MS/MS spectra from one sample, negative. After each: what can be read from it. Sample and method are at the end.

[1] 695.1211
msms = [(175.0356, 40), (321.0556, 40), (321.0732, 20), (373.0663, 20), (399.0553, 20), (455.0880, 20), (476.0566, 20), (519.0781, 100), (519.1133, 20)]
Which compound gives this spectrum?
Losses from the precursor: C6H8O6 to 519.0781. Tentative formulas, best first: C26H32O20P- 0.33. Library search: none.

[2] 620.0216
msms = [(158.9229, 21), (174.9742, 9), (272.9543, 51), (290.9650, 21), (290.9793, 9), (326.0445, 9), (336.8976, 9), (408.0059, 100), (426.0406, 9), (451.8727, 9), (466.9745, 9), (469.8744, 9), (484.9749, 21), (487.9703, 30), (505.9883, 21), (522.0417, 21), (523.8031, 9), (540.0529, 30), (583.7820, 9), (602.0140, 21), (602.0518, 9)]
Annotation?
Likely formula C15H22N5O16P3 ([M-H]-, ion C15H21N5O16P3-). Class: Purine nucleotides. Confidence 0.86.
Structure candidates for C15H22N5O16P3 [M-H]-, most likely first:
  ADP-ribose 1"-2" cyclic phosphate, Nc1ncnc2c1ncn2C1OC(COP(=O)(O)OP(=O)(O)OCC2OC3OP(=O)(O)OC3C2O)C(O)C1O 0.37
  2'-phospho-cyclic ADP-ribose, Nc1c2ncn3c2nc[n+]1C1OC(COP(=O)(O)OP(=O)([O-])OCC2OC3C(OP(=O)(O)O)C2O)C(O)C1O 0.11
  Nc1ncnc2c1ncn2C1OC(COP(=O)(O)OP(=O)(O)OCC2OCC(O)=C2O)C(O)C1OP(=O)(O)O 0.03
  other 0.49

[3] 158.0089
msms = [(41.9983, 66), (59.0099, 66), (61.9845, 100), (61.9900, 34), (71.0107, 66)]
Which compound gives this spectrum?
Tentative composition C5H4NO5-. Much of the strong signal is not assigned to this ion.

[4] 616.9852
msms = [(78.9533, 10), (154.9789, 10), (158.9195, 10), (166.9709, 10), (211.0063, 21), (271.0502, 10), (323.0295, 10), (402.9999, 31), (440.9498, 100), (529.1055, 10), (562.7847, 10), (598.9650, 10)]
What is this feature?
Losses from the precursor: H2O to 598.9650, C6H8O6 to 440.9498. No formula scored well. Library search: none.

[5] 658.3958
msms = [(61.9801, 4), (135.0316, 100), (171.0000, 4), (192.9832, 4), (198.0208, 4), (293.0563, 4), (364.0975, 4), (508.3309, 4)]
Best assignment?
Tentative formulas, best first: C30H61NO12P- 0.16. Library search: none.

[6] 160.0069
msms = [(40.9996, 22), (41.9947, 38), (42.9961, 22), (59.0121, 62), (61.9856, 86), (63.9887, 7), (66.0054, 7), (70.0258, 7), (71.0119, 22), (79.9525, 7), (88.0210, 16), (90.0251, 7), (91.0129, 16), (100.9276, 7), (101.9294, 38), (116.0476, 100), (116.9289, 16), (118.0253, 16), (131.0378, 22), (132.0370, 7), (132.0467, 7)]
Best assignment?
Low-mass fragments fit 71.0119 C3H3O2-, 59.0121 C2H3O2-. No formula scored well. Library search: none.

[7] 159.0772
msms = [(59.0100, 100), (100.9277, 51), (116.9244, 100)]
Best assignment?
Tentative composition C6H11N2O3-. Much of the strong signal is not assigned to this ion.

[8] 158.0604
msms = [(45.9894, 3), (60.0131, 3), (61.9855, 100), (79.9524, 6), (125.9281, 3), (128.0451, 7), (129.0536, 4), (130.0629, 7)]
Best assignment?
Composition C10H8NO-; not identified further. Much of the strong signal is not assigned to this ion.

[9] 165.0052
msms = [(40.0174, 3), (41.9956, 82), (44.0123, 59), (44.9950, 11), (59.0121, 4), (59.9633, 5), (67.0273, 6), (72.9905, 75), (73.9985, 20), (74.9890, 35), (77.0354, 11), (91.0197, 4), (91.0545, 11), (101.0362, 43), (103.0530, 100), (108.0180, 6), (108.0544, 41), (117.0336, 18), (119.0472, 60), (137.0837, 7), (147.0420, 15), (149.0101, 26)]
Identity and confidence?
No formula scored well. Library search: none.

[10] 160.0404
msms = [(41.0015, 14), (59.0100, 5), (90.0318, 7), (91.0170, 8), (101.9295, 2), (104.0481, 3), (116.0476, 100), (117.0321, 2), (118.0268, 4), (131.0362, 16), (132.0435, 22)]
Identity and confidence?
Losses from the precursor: CO to 132.0435. Low-mass fragments fit 41.0015 C2HO-. No formula scored well. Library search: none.

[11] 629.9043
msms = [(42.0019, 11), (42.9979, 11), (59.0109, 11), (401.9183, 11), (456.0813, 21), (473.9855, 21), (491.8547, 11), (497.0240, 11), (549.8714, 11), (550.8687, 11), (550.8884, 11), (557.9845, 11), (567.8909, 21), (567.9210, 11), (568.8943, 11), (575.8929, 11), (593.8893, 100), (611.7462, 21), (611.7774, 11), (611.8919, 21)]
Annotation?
Likely inorganic or metal-containing ion. Confidence 0.80.

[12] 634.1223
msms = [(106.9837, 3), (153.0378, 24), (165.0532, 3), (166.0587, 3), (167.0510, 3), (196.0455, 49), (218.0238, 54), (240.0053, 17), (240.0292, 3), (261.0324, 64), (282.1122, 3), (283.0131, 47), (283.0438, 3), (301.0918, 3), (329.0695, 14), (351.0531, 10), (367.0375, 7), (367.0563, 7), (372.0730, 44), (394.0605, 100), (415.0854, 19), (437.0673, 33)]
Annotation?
Tentative formulas, best first: C31H24NO14- 0.30. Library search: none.

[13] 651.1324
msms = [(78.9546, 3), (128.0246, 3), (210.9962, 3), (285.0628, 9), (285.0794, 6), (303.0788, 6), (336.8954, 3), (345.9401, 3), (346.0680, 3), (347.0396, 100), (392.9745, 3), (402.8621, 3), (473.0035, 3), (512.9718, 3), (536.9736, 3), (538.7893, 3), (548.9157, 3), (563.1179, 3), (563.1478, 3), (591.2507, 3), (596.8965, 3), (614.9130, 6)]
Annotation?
Tentative formulas, best first: C18H37O21P2- 0.13. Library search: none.

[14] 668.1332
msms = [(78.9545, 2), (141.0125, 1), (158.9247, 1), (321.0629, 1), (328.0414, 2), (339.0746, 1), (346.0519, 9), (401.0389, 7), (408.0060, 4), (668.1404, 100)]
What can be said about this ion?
Tentative formulas, best first: C25H34NO16S2- 0.31. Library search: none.

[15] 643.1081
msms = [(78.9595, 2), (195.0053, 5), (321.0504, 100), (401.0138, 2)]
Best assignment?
The ion at 321.0504 would be the monomer if this is a proton-bound dimer. Tentative formulas, best first: C27H28ClO16- 0.11. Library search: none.

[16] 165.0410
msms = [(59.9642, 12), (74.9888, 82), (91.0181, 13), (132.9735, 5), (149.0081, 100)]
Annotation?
Tentative formulas, best first: C6H13OS2- 0.56. Top candidate: [M-H]- of C6H14OS2. Under C6H13OS2-: assigned ions: 149.0081 C5H9OS2-, 74.9888 C2H3OS-. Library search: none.

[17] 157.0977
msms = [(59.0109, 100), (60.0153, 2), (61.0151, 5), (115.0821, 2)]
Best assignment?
Likely formula C7H14N2O2 ([M-H]-, ion C7H13N2O2-). Much of the strong signal is not assigned to this ion.

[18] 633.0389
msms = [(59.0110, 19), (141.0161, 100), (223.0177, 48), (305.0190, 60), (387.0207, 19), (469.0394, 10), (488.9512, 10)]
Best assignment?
Probably not a sample metabolite as such: salt cluster ion, C16H24O16Na7-. Confidence 0.91.

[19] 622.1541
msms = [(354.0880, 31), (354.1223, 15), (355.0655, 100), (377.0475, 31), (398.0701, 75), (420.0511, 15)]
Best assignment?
Tentative formulas, best first: C31H28NO13- 0.09. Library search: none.

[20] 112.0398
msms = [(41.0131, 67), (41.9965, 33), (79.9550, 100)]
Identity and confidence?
Tentative composition C5H6NO2-. Much of the strong signal is not assigned to this ion.

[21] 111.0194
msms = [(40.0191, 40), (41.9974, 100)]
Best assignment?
Tentative composition C4H3N2O2-. Confidence 0.52.
Structure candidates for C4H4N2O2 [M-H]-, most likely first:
  Uracil, O=c1cc[nH]c(=O)[nH]1 0.22
  other 0.78
Annotated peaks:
  40.0191 = C2H2N- loss of C2HNO2
  41.9974 = CNO- loss of C3H3NO

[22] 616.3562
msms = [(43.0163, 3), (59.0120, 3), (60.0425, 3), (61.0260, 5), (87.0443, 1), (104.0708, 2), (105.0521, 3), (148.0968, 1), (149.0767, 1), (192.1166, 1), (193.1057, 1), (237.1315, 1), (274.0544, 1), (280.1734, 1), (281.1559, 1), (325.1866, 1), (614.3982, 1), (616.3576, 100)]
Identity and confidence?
Low-mass fragments fit 104.0708 C4H10NO2-, 87.0443 C4H7O2-, 59.0120 C2H3O2-. No formula scored well. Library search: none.
